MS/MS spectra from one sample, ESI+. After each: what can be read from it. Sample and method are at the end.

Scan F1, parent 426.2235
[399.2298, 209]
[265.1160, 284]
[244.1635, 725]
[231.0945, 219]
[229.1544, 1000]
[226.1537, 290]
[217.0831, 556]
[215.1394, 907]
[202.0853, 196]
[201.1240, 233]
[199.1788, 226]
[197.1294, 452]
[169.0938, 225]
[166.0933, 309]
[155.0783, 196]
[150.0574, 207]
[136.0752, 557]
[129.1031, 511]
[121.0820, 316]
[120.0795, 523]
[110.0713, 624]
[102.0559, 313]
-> No confident formula. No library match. RT 3.0 min.

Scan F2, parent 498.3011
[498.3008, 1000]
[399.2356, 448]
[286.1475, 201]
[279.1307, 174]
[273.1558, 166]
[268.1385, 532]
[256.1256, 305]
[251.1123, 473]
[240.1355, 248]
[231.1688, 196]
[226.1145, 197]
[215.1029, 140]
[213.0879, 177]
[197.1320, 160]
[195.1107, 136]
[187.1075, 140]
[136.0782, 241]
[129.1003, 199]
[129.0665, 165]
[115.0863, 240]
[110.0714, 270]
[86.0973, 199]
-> Ion C22H40N7O6+, likely [M+H]+ of C22H39N7O6; structure open. A better scan would help confirm this. RT 3.0 min.
Possible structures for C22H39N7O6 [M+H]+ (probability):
- CC(C)CC(NC(=O)C(CCCNC(=N)N)NC(=O)C1CCC(=O)N1)C(=O)NC(C(=O)O)C(C)C (in silico), p=0.10
- CCC(C)C(NC(=O)C(CCCNC(=N)N)NC(=O)C1CCC(=O)N1)C(=O)NC(C(=O)O)C(C)C (in silico), p=0.04
- not listed, p=0.86
Peak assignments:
- 498.3008: C22H40N7O6+ precursor
- 279.1307: C12H17N5O3+•
- 273.1558: C11H21N4O4+
- 256.1256: C6H18N5O6+
- 226.1145: C5H16N5O5+
- 213.0879: C10H9N6+
- 197.1320: C15H17+
- 187.1075: C8H15N2O3+
- 129.0665: C5H9N2O2+
- 115.0863: C5H11N2O+
- 110.0714: C5H8N3+

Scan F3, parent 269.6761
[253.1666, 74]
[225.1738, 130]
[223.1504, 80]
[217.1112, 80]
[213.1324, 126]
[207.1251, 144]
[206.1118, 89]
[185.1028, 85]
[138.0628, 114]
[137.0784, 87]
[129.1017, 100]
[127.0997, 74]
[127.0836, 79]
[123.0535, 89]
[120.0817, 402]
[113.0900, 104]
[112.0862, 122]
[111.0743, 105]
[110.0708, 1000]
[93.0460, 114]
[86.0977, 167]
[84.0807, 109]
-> No confident formula. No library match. RT 3.0 min.

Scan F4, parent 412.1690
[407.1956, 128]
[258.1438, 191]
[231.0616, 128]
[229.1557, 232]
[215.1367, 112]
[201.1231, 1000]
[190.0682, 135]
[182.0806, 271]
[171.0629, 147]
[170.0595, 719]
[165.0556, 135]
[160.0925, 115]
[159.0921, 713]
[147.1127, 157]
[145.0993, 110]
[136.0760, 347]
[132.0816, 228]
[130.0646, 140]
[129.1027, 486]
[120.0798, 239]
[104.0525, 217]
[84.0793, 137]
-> Fragments with one fitting formula: 147.1127 C6H15N2O2+, 136.0760 C8H10NO+, 130.0646 C9H8N+, 120.0798 C8H10N+. Often a marker: 136.0760 (tyrosine immonium), 120.0798 (phenylalanine immonium); isomers are possible. No confident formula. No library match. RT 3.1 min.

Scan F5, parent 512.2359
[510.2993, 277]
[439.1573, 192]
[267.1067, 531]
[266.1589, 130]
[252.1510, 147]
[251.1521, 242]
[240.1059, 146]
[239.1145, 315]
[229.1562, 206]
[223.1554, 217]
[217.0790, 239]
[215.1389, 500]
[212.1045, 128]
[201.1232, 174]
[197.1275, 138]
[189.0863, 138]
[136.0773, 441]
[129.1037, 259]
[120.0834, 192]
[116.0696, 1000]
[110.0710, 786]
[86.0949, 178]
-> Fragments with one fitting formula: 110.0710 C5H8N3+. Often a marker: 110.0710 (histidine immonium); isomers are possible. No confident formula. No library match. RT 3.0 min.

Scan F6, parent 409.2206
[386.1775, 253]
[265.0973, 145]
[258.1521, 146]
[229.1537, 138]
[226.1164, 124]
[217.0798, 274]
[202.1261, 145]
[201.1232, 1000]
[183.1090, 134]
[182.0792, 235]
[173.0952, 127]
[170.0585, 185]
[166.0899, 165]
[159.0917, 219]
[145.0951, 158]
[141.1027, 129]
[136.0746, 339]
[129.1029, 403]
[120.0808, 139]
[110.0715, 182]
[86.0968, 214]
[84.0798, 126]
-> Fragments with one fitting formula: 159.0917 C10H11N2+, 120.0808 C8H10N+, 86.0968 C5H12N+. Often a marker: 159.0917 (tryptophan immonium), 86.0968 (leucine or isoleucine immonium); isomers are possible. No confident formula. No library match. RT 3.1 min.

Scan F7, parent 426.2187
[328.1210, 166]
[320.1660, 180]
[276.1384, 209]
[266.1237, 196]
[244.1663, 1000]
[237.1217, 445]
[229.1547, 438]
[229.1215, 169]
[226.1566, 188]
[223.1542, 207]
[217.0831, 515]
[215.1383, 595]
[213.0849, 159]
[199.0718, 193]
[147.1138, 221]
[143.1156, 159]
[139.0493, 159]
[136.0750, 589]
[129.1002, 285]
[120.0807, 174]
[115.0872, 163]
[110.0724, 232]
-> Fragments with one fitting formula: 139.0493 C6H7N2O2+, 120.0807 C8H10N+. Often a marker: 120.0807 (phenylalanine immonium); isomers are possible. No confident formula. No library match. RT 3.0 min.

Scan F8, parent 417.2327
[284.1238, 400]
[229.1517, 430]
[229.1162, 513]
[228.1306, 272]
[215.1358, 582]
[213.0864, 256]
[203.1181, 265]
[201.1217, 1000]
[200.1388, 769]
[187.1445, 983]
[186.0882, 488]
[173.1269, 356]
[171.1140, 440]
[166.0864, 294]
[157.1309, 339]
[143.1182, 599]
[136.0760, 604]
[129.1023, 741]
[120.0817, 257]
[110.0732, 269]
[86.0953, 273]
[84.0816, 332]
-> Fragments with one fitting formula: 166.0864 C9H12NO2+, 143.1182 C7H15N2O+, 136.0760 C8H10NO+, 129.1023 C6H13N2O+. Often a marker: 136.0760 (tyrosine immonium); isomers are possible. No confident formula. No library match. RT 3.1 min.

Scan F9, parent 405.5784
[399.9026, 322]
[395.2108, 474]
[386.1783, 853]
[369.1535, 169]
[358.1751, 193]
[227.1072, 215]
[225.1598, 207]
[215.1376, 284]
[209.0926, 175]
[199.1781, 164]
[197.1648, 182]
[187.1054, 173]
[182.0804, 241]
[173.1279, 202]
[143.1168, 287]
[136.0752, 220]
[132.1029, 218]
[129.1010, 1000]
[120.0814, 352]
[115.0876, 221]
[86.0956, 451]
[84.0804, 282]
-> Fragments with one fitting formula: 136.0752 C8H10NO+, 86.0956 C5H12N+, 84.0804 C5H10N+. Often a marker: 136.0752 (tyrosine immonium), 86.0956 (leucine or isoleucine immonium), 84.0804 (lysine or pipecolate immonium); isomers are possible. No confident formula. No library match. RT 3.0 min.

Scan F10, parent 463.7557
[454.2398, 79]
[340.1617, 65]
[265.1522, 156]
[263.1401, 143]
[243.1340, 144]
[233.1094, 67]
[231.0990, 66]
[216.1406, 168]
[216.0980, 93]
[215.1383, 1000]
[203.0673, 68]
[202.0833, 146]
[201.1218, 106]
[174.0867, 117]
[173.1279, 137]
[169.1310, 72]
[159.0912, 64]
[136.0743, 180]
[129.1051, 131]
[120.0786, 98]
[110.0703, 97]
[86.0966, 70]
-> Fragments with one fitting formula: 174.0867 C6H12N3O3+, 159.0912 C10H11N2+, 86.0966 C5H12N+. No confident formula. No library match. RT 3.0 min.

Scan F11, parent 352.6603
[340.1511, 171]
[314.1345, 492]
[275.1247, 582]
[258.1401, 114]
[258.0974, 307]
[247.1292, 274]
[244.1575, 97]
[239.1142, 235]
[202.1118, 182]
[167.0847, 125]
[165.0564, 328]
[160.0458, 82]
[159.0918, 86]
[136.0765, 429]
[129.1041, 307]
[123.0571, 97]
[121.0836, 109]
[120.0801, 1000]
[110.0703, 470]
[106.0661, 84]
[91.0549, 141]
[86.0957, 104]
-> Fragments with one fitting formula: 120.0801 C8H10N+, 86.0957 C5H12N+. Often a marker: 120.0801 (phenylalanine immonium); isomers are possible. No confident formula. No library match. RT 3.0 min.

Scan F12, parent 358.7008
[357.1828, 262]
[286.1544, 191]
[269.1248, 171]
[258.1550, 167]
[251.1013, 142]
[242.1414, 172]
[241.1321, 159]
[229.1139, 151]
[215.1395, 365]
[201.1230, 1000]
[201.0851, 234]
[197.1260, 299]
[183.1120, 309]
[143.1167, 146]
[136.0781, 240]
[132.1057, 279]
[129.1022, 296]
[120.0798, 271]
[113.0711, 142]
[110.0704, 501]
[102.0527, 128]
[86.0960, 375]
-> Fragments with one fitting formula: 129.1022 C6H13N2O+, 120.0798 C8H10N+, 113.0711 C5H9N2O+, 110.0704 C5H8N3+, 86.0960 C5H12N+. Often a marker: 120.0798 (phenylalanine immonium), 110.0704 (histidine immonium), 86.0960 (leucine or isoleucine immonium); isomers are possible. No confident formula. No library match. RT 3.0 min.

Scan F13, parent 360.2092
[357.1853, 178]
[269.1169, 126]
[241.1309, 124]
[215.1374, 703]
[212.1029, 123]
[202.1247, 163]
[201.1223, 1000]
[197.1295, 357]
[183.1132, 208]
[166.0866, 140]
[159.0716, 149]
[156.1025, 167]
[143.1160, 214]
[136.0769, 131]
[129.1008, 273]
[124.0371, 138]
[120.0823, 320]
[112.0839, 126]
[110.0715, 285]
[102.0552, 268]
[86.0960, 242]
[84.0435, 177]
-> Fragments with one fitting formula: 102.0552 C4H8NO2+, 86.0960 C5H12N+, 84.0435 C4H6NO+. Often a marker: 86.0960 (leucine or isoleucine immonium), 84.0435 (glutamate or glutamine fragment); isomers are possible. No confident formula. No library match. RT 3.0 min.

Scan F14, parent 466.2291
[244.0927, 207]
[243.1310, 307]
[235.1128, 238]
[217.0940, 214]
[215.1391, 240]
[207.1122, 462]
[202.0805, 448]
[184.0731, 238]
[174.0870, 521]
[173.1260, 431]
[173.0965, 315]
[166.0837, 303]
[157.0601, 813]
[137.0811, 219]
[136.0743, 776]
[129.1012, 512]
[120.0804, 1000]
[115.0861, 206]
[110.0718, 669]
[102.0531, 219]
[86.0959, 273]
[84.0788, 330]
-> Ion C21H32N5O7+, likely [M+H]+ of C21H31N5O7; structure open. A better scan would help confirm this. RT 3.1 min.
Possible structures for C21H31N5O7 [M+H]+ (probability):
- CC(C)C(NC(=O)C(Cc1ccccc1)NC(=O)C(CO)NC(=O)C(N)CC(N)=O)C(=O)O (in silico), p=0.11
- not listed, p=0.89
Peak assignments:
- 244.0927: C9H14N3O5+
- 243.1310: C9H17N5O3+•
- 215.1391: C10H19N2O3+
- 207.1122: C11H15N2O2+
- 174.0870: C6H12N3O3+
- 173.0965: C12H13O+
- 157.0601: C6H9N2O3+
- 136.0743: C6H8N4+•
- 129.1012: C6H13N2O+
- 120.0804: C8H10N+
- 115.0861: C5H11N2O+
- 110.0718: C5H8N3+
- 86.0959: C5H12N+

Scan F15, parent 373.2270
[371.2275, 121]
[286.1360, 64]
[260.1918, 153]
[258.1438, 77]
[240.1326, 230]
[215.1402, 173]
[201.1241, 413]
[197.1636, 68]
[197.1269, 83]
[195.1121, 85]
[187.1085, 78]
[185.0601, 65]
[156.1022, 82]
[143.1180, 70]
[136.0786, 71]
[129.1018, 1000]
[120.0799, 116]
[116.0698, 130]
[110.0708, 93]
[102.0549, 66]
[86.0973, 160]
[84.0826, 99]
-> Fragments with one fitting formula: 156.1022 C8H14NO2+, 143.1180 C7H15N2O+, 129.1018 C6H13N2O+, 120.0799 C8H10N+, 116.0698 C5H10NO2+, 110.0708 C5H8N3+, 102.0549 C4H8NO2+. No confident formula. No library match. RT 3.0 min.

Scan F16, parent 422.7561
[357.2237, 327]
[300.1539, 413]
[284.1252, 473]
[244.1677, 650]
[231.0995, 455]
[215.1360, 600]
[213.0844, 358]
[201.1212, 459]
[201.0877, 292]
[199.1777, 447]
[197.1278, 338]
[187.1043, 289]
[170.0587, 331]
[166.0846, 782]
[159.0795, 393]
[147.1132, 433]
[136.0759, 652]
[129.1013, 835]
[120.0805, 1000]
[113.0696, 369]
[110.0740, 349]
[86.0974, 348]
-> Fragments with one fitting formula: 136.0759 C8H10NO+, 120.0805 C8H10N+. Often a marker: 136.0759 (tyrosine immonium), 120.0805 (phenylalanine immonium); isomers are possible. No confident formula. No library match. RT 3.1 min.

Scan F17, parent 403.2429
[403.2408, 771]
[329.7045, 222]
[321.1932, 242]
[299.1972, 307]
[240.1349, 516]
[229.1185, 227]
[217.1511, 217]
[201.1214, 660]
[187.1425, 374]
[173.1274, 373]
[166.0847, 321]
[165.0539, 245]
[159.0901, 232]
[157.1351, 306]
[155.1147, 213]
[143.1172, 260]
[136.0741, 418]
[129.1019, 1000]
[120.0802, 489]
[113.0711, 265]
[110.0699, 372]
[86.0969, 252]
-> Fragments with one fitting formula: 129.1019 C6H13N2O+, 120.0802 C8H10N+, 113.0711 C5H9N2O+, 86.0969 C5H12N+. Often a marker: 120.0802 (phenylalanine immonium), 86.0969 (leucine or isoleucine immonium); isomers are possible. No confident formula. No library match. RT 3.1 min.

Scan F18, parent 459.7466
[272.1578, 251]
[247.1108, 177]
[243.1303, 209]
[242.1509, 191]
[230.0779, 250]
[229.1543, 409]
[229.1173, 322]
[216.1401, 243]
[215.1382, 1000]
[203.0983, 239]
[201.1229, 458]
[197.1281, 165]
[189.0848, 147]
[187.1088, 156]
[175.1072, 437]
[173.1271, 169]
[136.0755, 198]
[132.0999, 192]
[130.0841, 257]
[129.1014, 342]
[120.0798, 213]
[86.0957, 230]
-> Fragments with one fitting formula: 136.0755 C8H10NO+, 120.0798 C8H10N+, 86.0957 C5H12N+. Often a marker: 136.0755 (tyrosine immonium), 120.0798 (phenylalanine immonium), 86.0957 (leucine or isoleucine immonium); isomers are possible. No confident formula. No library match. RT 3.1 min.

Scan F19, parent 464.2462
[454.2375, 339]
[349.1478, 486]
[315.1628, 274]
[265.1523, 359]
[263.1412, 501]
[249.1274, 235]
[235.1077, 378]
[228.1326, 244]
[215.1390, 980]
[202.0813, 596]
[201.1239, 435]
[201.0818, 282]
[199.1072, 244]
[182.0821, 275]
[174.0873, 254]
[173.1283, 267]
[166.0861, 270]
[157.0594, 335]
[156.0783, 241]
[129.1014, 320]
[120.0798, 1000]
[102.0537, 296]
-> Fragments with one fitting formula: 173.1283 C8H17N2O2+, 120.0798 C8H10N+. Often a marker: 120.0798 (phenylalanine immonium); isomers are possible. No confident formula. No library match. RT 3.1 min.

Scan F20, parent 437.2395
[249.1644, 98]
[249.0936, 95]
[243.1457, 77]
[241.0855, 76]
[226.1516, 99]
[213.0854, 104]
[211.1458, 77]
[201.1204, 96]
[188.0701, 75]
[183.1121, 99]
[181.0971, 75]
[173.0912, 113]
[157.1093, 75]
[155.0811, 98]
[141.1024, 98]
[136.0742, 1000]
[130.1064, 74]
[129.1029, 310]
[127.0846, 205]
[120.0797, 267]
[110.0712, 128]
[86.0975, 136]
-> Fragments with one fitting formula: 173.0912 C7H13N2O3+, 155.0811 C7H11N2O2+, 141.1024 C7H13N2O+, 110.0712 C5H8N3+. No confident formula. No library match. RT 3.1 min.

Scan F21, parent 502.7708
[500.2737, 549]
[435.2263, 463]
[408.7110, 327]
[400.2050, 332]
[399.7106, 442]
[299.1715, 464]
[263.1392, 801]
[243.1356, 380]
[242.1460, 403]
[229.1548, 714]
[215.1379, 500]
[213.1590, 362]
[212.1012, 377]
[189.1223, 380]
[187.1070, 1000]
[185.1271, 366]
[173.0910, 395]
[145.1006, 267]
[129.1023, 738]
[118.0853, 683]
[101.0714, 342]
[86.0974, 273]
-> Fragments with one fitting formula: 173.0910 C7H13N2O3+, 145.1006 C11H13+, 129.1023 C6H13N2O+, 118.0853 C5H12NO2+, 101.0714 C4H9N2O+. No confident formula. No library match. RT 3.0 min.

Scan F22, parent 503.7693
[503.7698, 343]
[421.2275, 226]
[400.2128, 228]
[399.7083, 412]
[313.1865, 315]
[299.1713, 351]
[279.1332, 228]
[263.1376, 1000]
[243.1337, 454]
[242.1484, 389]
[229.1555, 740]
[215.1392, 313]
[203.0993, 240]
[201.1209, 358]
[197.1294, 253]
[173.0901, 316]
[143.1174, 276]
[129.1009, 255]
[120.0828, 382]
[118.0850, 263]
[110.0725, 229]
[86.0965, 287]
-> Fragments with one fitting formula: 143.1174 C7H15N2O+, 86.0965 C5H12N+. Often a marker: 86.0965 (leucine or isoleucine immonium); isomers are possible. No confident formula. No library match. RT 3.0 min.

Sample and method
Organism or sample type: Homo sapiens
Acquired on: maXis
Study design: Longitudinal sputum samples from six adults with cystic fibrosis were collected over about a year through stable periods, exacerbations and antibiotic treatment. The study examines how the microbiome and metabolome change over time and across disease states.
Sample: method: Bruker maXis Impact II, C18 reversed-phase LC-MS/MS; extract: ethyl acetate and methanol; clinical group: cystic fibrosis; material: sputum
Dataset: Longitudinal CF Sputum Samples
Repository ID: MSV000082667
